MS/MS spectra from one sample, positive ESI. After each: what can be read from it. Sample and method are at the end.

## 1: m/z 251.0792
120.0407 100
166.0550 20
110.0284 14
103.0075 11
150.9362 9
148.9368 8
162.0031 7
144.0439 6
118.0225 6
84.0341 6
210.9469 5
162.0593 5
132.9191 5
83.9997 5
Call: No formula scored well. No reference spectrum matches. RT 0.9 min.

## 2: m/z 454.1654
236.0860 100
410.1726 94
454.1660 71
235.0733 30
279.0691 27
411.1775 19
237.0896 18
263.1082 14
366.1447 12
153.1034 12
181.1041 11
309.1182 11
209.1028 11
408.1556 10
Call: Mass differences fit CO2 to 410.1726. Small ions: 153.1034 C8H13N2O+. Tentative formulas, best first: C20H28N3O7S+ 0.24. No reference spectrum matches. RT 2.5 min.

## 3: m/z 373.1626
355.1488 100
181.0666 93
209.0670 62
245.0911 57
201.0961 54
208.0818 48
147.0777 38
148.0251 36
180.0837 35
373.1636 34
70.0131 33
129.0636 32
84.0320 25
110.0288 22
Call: Mass differences fit H2O to 355.1488. No formula scored well. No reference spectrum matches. RT 0.3 min.

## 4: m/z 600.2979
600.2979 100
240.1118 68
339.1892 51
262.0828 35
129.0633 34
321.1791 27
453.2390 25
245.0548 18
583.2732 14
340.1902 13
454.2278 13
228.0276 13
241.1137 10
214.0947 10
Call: No formula scored well. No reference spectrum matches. RT 0.6 min.

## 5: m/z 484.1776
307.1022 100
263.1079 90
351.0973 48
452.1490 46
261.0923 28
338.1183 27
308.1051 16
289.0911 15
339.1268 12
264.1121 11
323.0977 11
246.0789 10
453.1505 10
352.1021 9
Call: Mass differences fit CH4O to 452.1490, C6H10O4 to 338.1183. No formula scored well. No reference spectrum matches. RT 3.1 min.

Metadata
Organism: Pseudomonas fluorescens
MS platform: impact HD
Strain: DSM 106121
Extract: water
Medium: DSMZ medium 830
Setting: growth temperature 28 C
Dataset: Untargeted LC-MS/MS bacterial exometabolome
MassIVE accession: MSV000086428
